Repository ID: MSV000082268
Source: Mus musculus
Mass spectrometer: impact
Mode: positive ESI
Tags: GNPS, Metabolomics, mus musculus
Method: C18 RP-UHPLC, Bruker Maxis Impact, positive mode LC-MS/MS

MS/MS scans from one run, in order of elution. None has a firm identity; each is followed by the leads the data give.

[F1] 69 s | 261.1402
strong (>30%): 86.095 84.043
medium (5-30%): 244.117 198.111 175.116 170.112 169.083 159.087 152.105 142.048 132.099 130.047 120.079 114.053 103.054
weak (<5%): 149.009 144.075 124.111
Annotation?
[M+H]+ of C11H20N2O5; probably gamma-Glutamylleucine, CC(C)CC(NC(=O)CCC(N)C(=O)O)C(=O)O or a near isomer. Class: Carboxylic acids and derivatives.
Chance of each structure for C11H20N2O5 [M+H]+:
- gamma-Glutamylleucine, CC(C)CC(NC(=O)CCC(N)C(=O)O)C(=O)O 47%
- gamma-Glu-Ile, CCC(C)C(NC(=O)CCC(N)C(=O)O)C(=O)O 5%
- CC(C)CC(NC(CCC(N)=O)C(=O)O)C(=O)O 4%
- Glu-Leu, CC(C)CC(NC(=O)C(N)CCC(=O)O)C(=O)O 3%
- other 41%
Annotated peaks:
- 244.117 C11H18NO5+ loss of NH3
- 198.111 C10H16NO3+ loss of CH5NO2
- 169.083 C9H13O3+ loss of C2H8N2O2
- 152.105 C9H14NO+ loss of C2H7NO4
- 142.048 C6H8NO3+ loss of C5H13NO2
- 132.099 C6H14NO2+ loss of C5H7NO3
- 114.053 C5H8NO2+ loss of C6H13NO3
- 103.054 C8H7+ loss of C3H14N2O5
- 86.095 C5H12N+ loss of C6H9NO5
- 84.043 C4H6NO+ loss of C7H15NO4

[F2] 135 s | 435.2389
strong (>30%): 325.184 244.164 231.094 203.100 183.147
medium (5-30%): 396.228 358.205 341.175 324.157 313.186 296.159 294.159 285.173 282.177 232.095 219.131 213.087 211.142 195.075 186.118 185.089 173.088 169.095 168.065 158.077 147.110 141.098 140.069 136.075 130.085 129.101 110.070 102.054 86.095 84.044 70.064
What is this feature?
Probably not a sample metabolite as such: magnesium adduct ion, MgC15H38N3O8Na+.

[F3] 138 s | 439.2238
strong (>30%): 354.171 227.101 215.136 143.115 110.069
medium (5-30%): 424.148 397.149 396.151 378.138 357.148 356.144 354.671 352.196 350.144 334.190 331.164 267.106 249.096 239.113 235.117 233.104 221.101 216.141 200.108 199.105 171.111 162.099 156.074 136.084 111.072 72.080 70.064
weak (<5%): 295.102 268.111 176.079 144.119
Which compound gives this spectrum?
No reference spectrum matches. No formula scored well. Low-mass fragments fit 72.080 C4H10N+, 70.064 C4H8N+.

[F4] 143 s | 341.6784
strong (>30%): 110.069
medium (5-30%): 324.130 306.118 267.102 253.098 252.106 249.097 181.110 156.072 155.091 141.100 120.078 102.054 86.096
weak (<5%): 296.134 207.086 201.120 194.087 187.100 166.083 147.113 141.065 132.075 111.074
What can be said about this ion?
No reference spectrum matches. No formula scored well. Low-mass fragments fit 102.054 C4H8NO2+, 86.096 C5H12N+.

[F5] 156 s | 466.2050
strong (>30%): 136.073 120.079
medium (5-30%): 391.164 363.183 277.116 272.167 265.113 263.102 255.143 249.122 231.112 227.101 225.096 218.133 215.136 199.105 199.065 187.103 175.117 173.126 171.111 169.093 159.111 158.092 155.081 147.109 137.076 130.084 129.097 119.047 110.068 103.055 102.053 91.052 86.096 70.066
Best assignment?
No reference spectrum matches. No formula scored well. Low-mass fragments fit 102.053 C4H8NO2+, 86.096 C5H12N+, 70.066 C4H8N+.

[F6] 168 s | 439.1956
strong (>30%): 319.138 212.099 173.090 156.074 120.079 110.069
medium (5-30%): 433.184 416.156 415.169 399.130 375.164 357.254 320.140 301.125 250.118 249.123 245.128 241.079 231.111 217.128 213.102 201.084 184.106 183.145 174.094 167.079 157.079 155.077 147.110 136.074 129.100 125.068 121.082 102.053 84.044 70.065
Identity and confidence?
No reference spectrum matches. Candidate ion formulas, none certain: C23H27N4O5+ (score 0.12, explains 97%). Low-mass fragments fit 147.110 C6H15N2O2+, 102.053 C4H8NO2+, 70.065 C4H8N+.

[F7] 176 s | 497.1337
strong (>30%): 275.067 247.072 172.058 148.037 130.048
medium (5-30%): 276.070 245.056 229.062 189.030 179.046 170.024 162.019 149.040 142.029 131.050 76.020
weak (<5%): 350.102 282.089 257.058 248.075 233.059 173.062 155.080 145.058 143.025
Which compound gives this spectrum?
C20H25N4O9S+; most likely C20H24N4O9S as [M+H]+. No structure assigned. Class: Carboxylic acids and derivatives.
Chance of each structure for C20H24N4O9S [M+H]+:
- CC(=O)NC(CCC(=O)NC(CSC(=O)c1ccccc1NC=O)C(=O)NCC(=O)O)C(=O)O (in silico) 10%
- other 90%
Annotated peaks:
- 172.058 C7H10NO4+
- 170.024 C7H8NO2S+
- 148.037 C8H6NO2+
- 130.048 C5H8NO3+
- 76.020 C2H6NS+

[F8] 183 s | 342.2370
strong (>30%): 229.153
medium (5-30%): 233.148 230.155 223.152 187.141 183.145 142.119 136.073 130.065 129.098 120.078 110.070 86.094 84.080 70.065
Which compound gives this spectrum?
[M+H]+ of C17H31N3O4; a weak lead is Leu-Pro-Ile, CCC(C)C(NC(=O)C1CCCN1C(=O)C(N)CC(C)C)C(=O)O or something close to it.
Annotated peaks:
- 233.148 C10H21N2O4+ loss of C7H11N
- 229.153 C11H21N2O3+ loss of C6H11NO
- 187.141 C9H19N2O2+ loss of C8H13NO2
- 136.073 C8H10NO+
- 130.065 C9H8N+
- 110.070 C5H8N3+
- 86.094 C5H12N+
- 84.080 C5H10N+
- 70.065 C4H8N+

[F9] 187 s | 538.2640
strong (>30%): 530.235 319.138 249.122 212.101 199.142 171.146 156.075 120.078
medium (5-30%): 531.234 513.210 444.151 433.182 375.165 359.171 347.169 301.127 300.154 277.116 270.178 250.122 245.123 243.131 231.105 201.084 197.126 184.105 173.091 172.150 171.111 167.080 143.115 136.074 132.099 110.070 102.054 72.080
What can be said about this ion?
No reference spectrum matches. No formula scored well. Low-mass fragments fit 102.054 C4H8NO2+, 72.080 C4H10N+.

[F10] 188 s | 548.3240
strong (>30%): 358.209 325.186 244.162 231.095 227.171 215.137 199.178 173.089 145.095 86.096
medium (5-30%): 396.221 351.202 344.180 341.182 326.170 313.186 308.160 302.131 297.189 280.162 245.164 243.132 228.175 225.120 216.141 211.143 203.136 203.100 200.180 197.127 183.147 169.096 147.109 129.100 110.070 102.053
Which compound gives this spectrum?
Ion formula probably C24H46N5O9+. This ion alone may not settle the call.
Annotated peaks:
- 396.221 C17H34NO9+ loss of C7H12N4
- 344.180 C15H26N3O6+
- 326.170 C15H24N3O5+
- 313.186 C14H25N4O4+
- 302.131 C12H20N3O6+
- 244.162 C11H22N3O3+
- 243.132 C11H19N2O4+
- 231.095 C9H15N2O5+
- 225.120 C11H17N2O3+
- 215.137 C10H19N2O3+
- 211.143 C11H19N2O2+
- 203.136 C9H19N2O3+
- 203.100 C8H15N2O4+
- 199.178 C11H23N2O+
- 197.127 C10H17N2O2+
- 183.147 C10H19N2O+
- 169.096 C8H13N2O2+
- 145.095 C6H13N2O2+
- 129.100 C6H13N2O+
- 110.070 C5H8N3+
- 102.053 C4H8NO2+
- 86.096 C5H12N+

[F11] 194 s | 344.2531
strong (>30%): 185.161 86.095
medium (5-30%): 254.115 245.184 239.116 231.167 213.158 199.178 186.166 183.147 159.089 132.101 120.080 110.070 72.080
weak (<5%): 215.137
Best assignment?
[M+H]+ of C17H33N3O4; a weak lead is Val-Leu-Ile, CCC(C)C(NC(=O)C(CC(C)C)NC(=O)C(N)C(C)C)C(=O)O or something close to it. Class: Polypeptides.
Annotated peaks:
- 245.184 C12H25N2O3+ loss of C5H9NO
- 231.167 C11H23N2O3+ loss of C6H11NO
- 215.137 C10H19N2O3+ loss of C7H15NO
- 213.158 C11H21N2O2+ loss of C6H13NO2
- 199.178 C11H23N2O+ loss of C6H11NO3
- 185.161 C10H21N2O+ loss of C7H13NO3
- 183.147 C10H19N2O+ loss of C7H15NO3
- 159.089 C10H11N2+ loss of C7H23NO4
- 132.101 C6H14NO2+
- 110.070 C5H8N3+
- 86.095 C5H12N+
- 72.080 C4H10N+

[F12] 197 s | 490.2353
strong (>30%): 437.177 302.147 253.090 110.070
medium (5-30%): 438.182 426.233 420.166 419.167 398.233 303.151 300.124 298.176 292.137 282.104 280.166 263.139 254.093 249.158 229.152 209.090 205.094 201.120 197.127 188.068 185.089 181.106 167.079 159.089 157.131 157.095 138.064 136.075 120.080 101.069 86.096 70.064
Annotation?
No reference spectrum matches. No formula scored well. Low-mass fragments fit 101.069 C4H9N2O+, 86.096 C5H12N+, 70.064 C4H8N+.

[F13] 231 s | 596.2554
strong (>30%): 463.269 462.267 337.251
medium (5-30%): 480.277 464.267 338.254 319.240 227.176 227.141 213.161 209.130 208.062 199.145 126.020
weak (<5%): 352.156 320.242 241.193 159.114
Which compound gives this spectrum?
[M+H]+ of C26H45NO10S2; a weak lead is 3-Sulfocholyltaurine, CC(CCC(=O)NCCS(=O)(=O)O)C1CCC2C3C(O)CC4CC(OS(=O)(=O)O)CCC4(C)C3CC(O)C12C or something close to it. Class: Steroids and steroid derivatives.
Chance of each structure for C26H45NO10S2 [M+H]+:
- 3-Sulfocholyltaurine, CC(CCC(=O)NCCS(=O)(=O)O)C1CCC2C3C(O)CC4CC(OS(=O)(=O)O)CCC4(C)C3CC(O)C12C 40%
- CC(CCC(=O)NCCS(=O)(=O)O)C1CCC2C3C(OS(=O)(=O)O)CC4CC(O)CCC4(C)C3CC(O)C12C 13%
- CC(CCC(=O)NCCS(=O)(=O)O)C1CCC2C3C(OS(=O)(=O)O)C(O)C4CC(O)CCC4(C)C3CCC12C 6%
- other 41%
Annotated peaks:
- 464.267 C22H42NO7S+ loss of C4H4O3S
- 227.176 C17H23+
- 227.141 C16H19O+
- 213.161 C16H21+
- 209.130 C16H17+
- 208.062 C7H14NO4S+
- 199.145 C15H19+
- 126.020 C2H8NO3S+

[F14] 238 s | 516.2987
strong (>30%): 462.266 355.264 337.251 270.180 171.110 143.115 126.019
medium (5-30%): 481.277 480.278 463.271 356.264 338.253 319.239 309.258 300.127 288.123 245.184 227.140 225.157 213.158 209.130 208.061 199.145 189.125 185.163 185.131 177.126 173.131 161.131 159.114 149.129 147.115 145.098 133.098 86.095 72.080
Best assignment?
[M+H]+ of C26H45NO7S; probably taurohyocholic acid, CC(CCC(=O)NCCS(=O)(=O)O)C1CCC2C3C(O)C(O)C4CC(O)CCC4(C)C3CCC12C or a near isomer. Class: Steroids and steroid derivatives.
Chance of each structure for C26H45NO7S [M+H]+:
- taurohyocholic acid, CC(CCC(=O)NCCS(=O)(=O)O)C1CCC2C3C(O)C(O)C4CC(O)CCC4(C)C3CCC12C 16%
- CC(CCC(=O)NCCS(=O)(=O)O)C1CCC2C3(O)CCC4CC(O)CCC4(C)C3CC(O)C12C 5%
- other 79%
Annotated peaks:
- 462.266 C26H40NO4S+ loss of 3 H2O
- 355.264 C21H39O2S+ loss of C5H7NO5
- 309.258 C20H37S+
- 288.123 C13H22NO4S+
- 227.140 C16H19O+
- 209.130 C16H17+
- 208.061 C7H14NO4S+
- 199.145 C15H19+
- 189.125 C13H17O+
- 185.131 C14H17+
- 177.126 C12H17O+
- 173.131 C13H17+
- 161.131 C12H17+
- 159.114 C12H15+
- 149.129 C11H17+
- 147.115 C11H15+
- 126.019 C2H8NO3S+
- 86.095 C5H12N+
- 72.080 C4H10N+

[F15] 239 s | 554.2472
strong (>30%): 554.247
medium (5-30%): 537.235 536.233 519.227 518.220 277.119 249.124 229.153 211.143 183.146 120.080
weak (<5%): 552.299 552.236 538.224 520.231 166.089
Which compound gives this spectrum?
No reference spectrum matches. Candidate ion formulas, none certain: C33H36N3O3S+ (score 0.15, explains 90%). Mass differences fit H2O to 536.233, 2 H2O to 518.220.
